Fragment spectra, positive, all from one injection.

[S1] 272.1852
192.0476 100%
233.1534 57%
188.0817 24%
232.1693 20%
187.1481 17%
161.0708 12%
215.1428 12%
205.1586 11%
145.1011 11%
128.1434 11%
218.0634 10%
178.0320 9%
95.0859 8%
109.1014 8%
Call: Best ion formula, uncertain: C14H26NO4+. This ion alone may not settle the call. Much of the strong signal is not assigned to this ion. RT 10.6 min.

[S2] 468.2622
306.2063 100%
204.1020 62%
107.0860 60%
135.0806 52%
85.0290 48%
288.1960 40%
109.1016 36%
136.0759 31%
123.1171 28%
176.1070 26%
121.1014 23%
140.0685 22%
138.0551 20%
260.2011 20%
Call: Fragments with one fitting formula: 138.0551 C7H8NO2+, 136.0759 C8H10NO+, 135.0806 C9H11O+, 123.1171 C9H15+, 121.1014 C9H13+, 109.1016 C8H13+, 107.0860 C8H11+, 85.0290 C4H5O2+. Often a marker: 136.0759 (tyrosine immonium); isomers are possible. Formula candidates: C28H35N3NaO2+ (100% of fragment height). RT 10.2 min.

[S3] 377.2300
377.2311 100% = C20H34NaO5+ (precursor)
283.0600 18%
359.2218 5%
333.2405 4% = C19H34NaO3+ loss of CO2
95.0860 4% = C7H11+
81.0705 4% = C6H9+
107.0859 3% = C8H11+
93.0704 3% = C7H9+
105.0704 3% = C8H9+
85.0654 3% = C5H9O+
119.0857 2% = C9H11+
121.1016 2% = C9H13+
133.1010 2% = C10H13+
91.0548 2% = C7H7+
Call: Likely formula C20H34O5 ([M+Na]+, ion C20H34NaO5+). Confidence 0.96. RT 10.3 min.

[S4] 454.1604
251.1366 100% = C11H20N2NaO3+
454.1617 54% = C18H29N3NaO7S+ (precursor)
138.0526 25% = C5H9NNaO2+
154.0838 21% = C6H13NNaO2+
337.2347 18%
226.0141 10%
357.1089 10% = C13H22N2NaO6S+ loss of C5H7NO
95.0860 8% = C7H11+
120.0812 8% = C8H10N+
81.0705 8% = C6H9+
107.0858 7% = C8H11+
70.0659 6% = C4H8N+
93.0703 6% = C7H9+
244.0255 6% = C7H11NNaO5S+
Call: Likely formula C18H29N3O7S ([M+Na]+, ion C18H29N3NaO7S+). A better scan would help confirm this. Confidence 0.70. RT 10.6 min.

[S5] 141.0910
141.0911 100% = C8H13O2+ (precursor)
95.0860 60% = C7H11+ loss of CH2O2
71.0135 44% = C3H3O2+ loss of C5H10
99.0445 37% = C5H7O2+ loss of C3H6
81.0705 33% = C6H9+ loss of C2H4O2
81.0341 24% = C5H5O+ loss of C3H8O
113.0601 16% = C6H9O2+ loss of C2H4
71.0498 14% = C4H7O+ loss of C4H6O
71.0862 13% = C5H11+ loss of C3H2O2
99.0809 13% = C6H11O+ loss of C2H2O
95.0496 11% = C6H7O+ loss of C2H6O
123.1170 10%
123.0807 10% = C8H11O+ loss of H2O
116.9722 10%
Call: Likely formula C8H12O2 ([M+H]+, ion C8H13O2+). Confidence 0.86. RT 10.5 min.

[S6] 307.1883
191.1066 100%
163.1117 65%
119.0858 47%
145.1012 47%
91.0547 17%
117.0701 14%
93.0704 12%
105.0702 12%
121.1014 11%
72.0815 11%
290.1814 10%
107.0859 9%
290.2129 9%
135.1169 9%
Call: Fragments with one fitting formula: 135.1169 C10H15+, 121.1014 C9H13+, 107.0859 C8H11+, 105.0702 C8H9+, 93.0704 C7H9+, 91.0547 C7H7+. Often a marker: 91.0547 (benzyl or tropylium); isomers are possible. RT 10.4 min.

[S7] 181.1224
113.9640 100%
131.9744 55%
95.0860 54% = C7H11+ loss of C4H6O2
125.0963 54% = C8H13O+ loss of C3H4O
81.0705 49% = C6H9+
109.1015 38% = C8H13+ loss of C3H4O2
123.1170 36% = C9H15+ loss of C2H2O2
123.0807 34% = C8H11O+ loss of C3H6O
118.9677 29%
72.9378 21%
119.0858 21% = C9H11+ loss of C2H6O2
107.0859 21% = C8H11+ loss of C3H6O2
93.0704 21% = C7H9+ loss of C4H8O2
159.9693 20%
Call: Composition C11H17O2+; not identified further. Confidence 0.92. RT 10.5 min.

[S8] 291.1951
275.2003 100%
193.0510 42%
107.0858 38% = C8H11+
95.0860 38% = C7H11+
93.0703 36% = C7H9+
81.0705 31% = C6H9+
119.0857 29% = C9H11+
149.0961 28% = C10H13O+
105.0702 28% = C8H9+
109.1015 28% = C8H13+
133.1012 26% = C10H13+
192.0476 26%
91.0547 25% = C7H7+
79.0548 25% = C6H7+
Call: Composition C18H27O3+; not identified further. Confidence 0.99. RT 10.6 min.

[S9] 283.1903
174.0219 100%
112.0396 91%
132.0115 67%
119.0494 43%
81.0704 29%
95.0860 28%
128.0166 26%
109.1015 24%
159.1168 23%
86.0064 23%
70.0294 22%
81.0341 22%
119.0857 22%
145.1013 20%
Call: Fragments with one fitting formula: 119.0857 C9H11+, 109.1015 C8H13+, 95.0860 C7H11+, 81.0704 C6H9+, 81.0341 C5H5O+. RT 10.6 min.

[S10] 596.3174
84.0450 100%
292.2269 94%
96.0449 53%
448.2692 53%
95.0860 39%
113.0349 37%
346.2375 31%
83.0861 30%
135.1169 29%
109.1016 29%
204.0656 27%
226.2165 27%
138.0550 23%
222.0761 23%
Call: Fragments with one fitting formula: 138.0550 C7H8NO2+, 135.1169 C10H15+, 113.0349 C4H5N2O2+, 109.1016 C8H13+, 96.0449 C5H6NO+, 95.0860 C7H11+, 84.0450 C4H6NO+, 83.0861 C6H11+. Often a marker: 84.0450 (glutamate or glutamine fragment); isomers are possible. Formula candidates: C29H46N3O10+ (96% of fragment height). RT 10.2 min.

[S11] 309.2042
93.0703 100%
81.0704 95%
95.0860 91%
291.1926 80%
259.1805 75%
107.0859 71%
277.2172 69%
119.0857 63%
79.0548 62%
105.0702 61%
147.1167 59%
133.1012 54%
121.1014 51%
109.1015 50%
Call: Fragments with one fitting formula: 147.1167 C11H15+, 133.1012 C10H13+, 121.1014 C9H13+, 119.0857 C9H11+, 109.1015 C8H13+, 107.0859 C8H11+, 105.0702 C8H9+, 95.0860 C7H11+, 93.0703 C7H9+, 81.0704 C6H9+, 79.0548 C6H7+. RT 10.7 min.

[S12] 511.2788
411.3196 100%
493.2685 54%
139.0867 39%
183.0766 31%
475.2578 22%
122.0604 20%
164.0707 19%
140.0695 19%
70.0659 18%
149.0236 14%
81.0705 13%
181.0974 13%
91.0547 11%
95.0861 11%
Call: Losses from the precursor: H2O to 493.2685, 2 H2O to 475.2578. Fragments with one fitting formula: 139.0867 C7H11N2O+, 122.0604 C7H8NO+, 95.0861 C7H11+, 91.0547 C7H7+. RT 10.2 min.

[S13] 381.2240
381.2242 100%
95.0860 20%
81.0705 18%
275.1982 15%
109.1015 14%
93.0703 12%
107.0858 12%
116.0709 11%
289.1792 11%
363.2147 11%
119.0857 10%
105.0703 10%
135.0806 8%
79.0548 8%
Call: Losses from the precursor: H2O to 363.2147. Fragments with one fitting formula: 135.0806 C9H11O+, 119.0857 C9H11+, 116.0709 C5H10NO2+, 109.1015 C8H13+, 107.0858 C8H11+, 105.0703 C8H9+, 95.0860 C7H11+, 93.0703 C7H9+. RT 10.6 min.

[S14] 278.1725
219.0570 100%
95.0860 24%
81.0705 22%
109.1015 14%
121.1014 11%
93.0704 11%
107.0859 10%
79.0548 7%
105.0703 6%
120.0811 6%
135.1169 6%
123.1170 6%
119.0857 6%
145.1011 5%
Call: Fragments with one fitting formula: 135.1169 C10H15+, 123.1170 C9H15+, 121.1014 C9H13+, 109.1015 C8H13+, 107.0859 C8H11+, 95.0860 C7H11+, 93.0704 C7H9+, 81.0705 C6H9+, 79.0548 C6H7+. RT 10.6 min.

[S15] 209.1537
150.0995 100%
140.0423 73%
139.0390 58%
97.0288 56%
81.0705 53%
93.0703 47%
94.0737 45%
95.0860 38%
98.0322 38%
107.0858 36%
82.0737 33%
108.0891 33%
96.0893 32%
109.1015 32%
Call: Likely formula C13H20O2 ([M+H]+, ion C13H21O2+). Much of the strong signal is not assigned to this ion. RT 10.4 min.

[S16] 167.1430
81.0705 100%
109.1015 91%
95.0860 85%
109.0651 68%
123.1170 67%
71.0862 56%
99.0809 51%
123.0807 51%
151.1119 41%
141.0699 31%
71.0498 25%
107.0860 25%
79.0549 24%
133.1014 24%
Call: Losses from the precursor: C5H8 to 99.0809. Fragments with one fitting formula: 151.1119 C10H15O+, 123.1170 C9H15+, 123.0807 C8H11O+, 109.1015 C8H13+, 109.0651 C7H9O+, 107.0860 C8H11+, 99.0809 C6H11O+, 95.0860 C7H11+, 81.0705 C6H9+. RT 10.3 min.

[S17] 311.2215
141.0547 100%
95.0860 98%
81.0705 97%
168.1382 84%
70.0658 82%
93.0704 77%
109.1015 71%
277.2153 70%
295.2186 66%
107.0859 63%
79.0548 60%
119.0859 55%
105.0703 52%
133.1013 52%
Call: Fragments with one fitting formula: 141.0547 C7H9O3+, 133.1013 C10H13+, 119.0859 C9H11+, 109.1015 C8H13+, 107.0859 C8H11+, 105.0703 C8H9+, 95.0860 C7H11+, 93.0704 C7H9+, 81.0705 C6H9+, 79.0548 C6H7+. RT 10.2 min.

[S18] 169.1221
156.0934 100%
97.1017 50% = C7H13+ loss of C3H4O2
83.0861 40% = C6H11+ loss of C4H6O2
143.0856 35%
125.0963 28% = C8H13O+ loss of C2H4O
129.0701 27%
107.0859 27% = C8H11+ loss of C2H6O2
81.0705 25% = C6H9+ loss of C4H8O2
79.0548 24% = C6H7+ loss of C4H10O2
93.0704 17% = C7H9+ loss of C3H8O2
111.0808 16% = C7H11O+ loss of C3H6O
128.0621 14%
124.1203 13%
83.0498 13% = C5H7O+ loss of C5H10O
Call: Composition C10H17O2+; not identified further. Confidence 1.00. RT 10.5 min.

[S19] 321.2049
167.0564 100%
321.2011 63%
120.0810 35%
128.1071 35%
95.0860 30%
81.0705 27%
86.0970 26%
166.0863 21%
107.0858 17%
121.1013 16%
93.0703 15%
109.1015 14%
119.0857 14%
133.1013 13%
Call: Fragments with one fitting formula: 167.0564 C6H7N4O2+, 133.1013 C10H13+, 128.1071 C7H14NO+, 121.1013 C9H13+, 120.0810 C8H10N+, 119.0857 C9H11+, 109.1015 C8H13+, 107.0858 C8H11+, 95.0860 C7H11+, 93.0703 C7H9+, 86.0970 C5H12N+, 81.0705 C6H9+. Often a marker: 120.0810 (phenylalanine immonium), 86.0970 (leucine or isoleucine immonium); isomers are possible. RT 10.3 min.

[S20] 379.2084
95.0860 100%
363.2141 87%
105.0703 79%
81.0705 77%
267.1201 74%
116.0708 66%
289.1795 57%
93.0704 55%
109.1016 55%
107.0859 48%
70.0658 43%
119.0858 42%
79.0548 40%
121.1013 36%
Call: Fragments with one fitting formula: 121.1013 C9H13+, 119.0858 C9H11+, 116.0708 C5H10NO2+, 109.1016 C8H13+, 107.0859 C8H11+, 105.0703 C8H9+, 95.0860 C7H11+, 93.0704 C7H9+, 81.0705 C6H9+. Formula candidates: C17H35N2O3S2+ (85% of fragment height). RT 10.3 min.

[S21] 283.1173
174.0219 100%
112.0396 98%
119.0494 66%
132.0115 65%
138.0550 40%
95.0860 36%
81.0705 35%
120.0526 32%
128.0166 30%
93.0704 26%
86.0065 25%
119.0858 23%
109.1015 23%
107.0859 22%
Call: Losses from the precursor: C6H8O6 to 107.0859. Fragments with one fitting formula: 138.0550 C7H8NO2+, 119.0858 C9H11+, 112.0396 C5H6NO2+, 109.1015 C8H13+, 107.0859 C8H11+, 95.0860 C7H11+, 93.0704 C7H9+, 81.0705 C6H9+. RT 10.5 min.

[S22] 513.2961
477.2735 100%
183.0766 92% = C8H11N2O3+
139.0866 73% = C7H11N2O+
495.2850 67% = C29H39N2O5+ loss of H2O
459.2642 55% = C29H35N2O3+ loss of 3 H2O
279.1741 50% = C20H23O+
81.0705 37% = C6H9+
122.0602 37% = C7H8NO+
95.0861 34% = C7H11+
164.0702 34% = C9H10NO2+
109.1013 34% = C8H13+
127.0729 32%
86.0971 32% = C5H12N+
70.0658 32% = C4H8N+
Call: Likely formula C29H40N2O6 ([M+H]+, ion C29H41N2O6+). Confidence 0.99. RT 10.7 min.

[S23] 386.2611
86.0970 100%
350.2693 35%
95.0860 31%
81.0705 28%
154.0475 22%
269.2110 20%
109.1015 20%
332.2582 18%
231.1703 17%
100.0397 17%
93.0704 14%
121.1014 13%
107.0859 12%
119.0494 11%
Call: Fragments with one fitting formula: 121.1014 C9H13+, 109.1015 C8H13+, 107.0859 C8H11+, 100.0397 C4H6NO2+, 95.0860 C7H11+, 93.0704 C7H9+, 86.0970 C5H12N+. Often a marker: 86.0970 (leucine or isoleucine immonium); isomers are possible. RT 10.3 min.

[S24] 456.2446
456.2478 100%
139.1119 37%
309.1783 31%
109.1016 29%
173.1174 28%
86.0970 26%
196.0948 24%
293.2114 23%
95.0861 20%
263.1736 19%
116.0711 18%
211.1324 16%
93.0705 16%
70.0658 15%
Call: Fragments with one fitting formula: 173.1174 C9H17O3+, 139.1119 C9H15O+, 116.0711 C5H10NO2+, 109.1016 C8H13+, 95.0861 C7H11+, 93.0705 C7H9+, 86.0970 C5H12N+. Often a marker: 86.0970 (leucine or isoleucine immonium); isomers are possible. Formula candidates: C19H38NO11+ (75% of fragment height). RT 10.2 min.

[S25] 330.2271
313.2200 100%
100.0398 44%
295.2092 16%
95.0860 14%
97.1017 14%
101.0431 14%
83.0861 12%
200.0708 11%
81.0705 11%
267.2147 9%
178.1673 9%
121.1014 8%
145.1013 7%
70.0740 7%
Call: Fragments with one fitting formula: 145.1013 C11H13+, 121.1014 C9H13+, 100.0398 C4H6NO2+, 97.1017 C7H13+, 95.0860 C7H11+, 83.0861 C6H11+. RT 10.4 min.

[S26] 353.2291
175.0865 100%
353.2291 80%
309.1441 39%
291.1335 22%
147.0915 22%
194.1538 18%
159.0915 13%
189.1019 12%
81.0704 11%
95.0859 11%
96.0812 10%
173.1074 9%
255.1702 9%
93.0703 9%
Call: Fragments with one fitting formula: 159.0915 C10H11N2+, 147.0915 C9H11N2+, 96.0812 C6H10N+, 95.0859 C7H11+, 93.0703 C7H9+, 81.0704 C6H9+. RT 10.6 min.

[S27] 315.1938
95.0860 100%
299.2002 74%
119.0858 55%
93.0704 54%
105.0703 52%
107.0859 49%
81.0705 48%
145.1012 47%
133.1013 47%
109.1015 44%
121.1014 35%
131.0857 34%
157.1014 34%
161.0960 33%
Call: Fragments with one fitting formula: 161.0960 C11H13O+, 157.1014 C12H13+, 145.1012 C11H13+, 133.1013 C10H13+, 131.0857 C10H11+, 121.1014 C9H13+, 119.0858 C9H11+, 109.1015 C8H13+, 107.0859 C8H11+, 105.0703 C8H9+, 95.0860 C7H11+, 93.0704 C7H9+. RT 10.3 min.

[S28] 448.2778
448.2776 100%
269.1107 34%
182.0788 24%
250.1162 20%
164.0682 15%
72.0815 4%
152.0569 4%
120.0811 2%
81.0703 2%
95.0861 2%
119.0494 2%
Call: Fragments with one fitting formula: 120.0811 C8H10N+. Formula candidates: C22H39N3NaO5+ (81% of fragment height). RT 10.6 min.

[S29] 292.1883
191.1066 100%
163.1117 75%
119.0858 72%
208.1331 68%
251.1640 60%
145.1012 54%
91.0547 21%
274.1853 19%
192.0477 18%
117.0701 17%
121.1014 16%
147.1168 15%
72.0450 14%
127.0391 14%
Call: Fragments with one fitting formula: 127.0391 C6H7O3+, 121.1014 C9H13+, 91.0547 C7H7+. Often a marker: 91.0547 (benzyl or tropylium); isomers are possible. RT 10.6 min.

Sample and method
Source: Streptomyces clavuligerus
Mass spectrometer: Q Exactive
Sample metadata: extract: methanol; genotype: nocE overexpression
Title: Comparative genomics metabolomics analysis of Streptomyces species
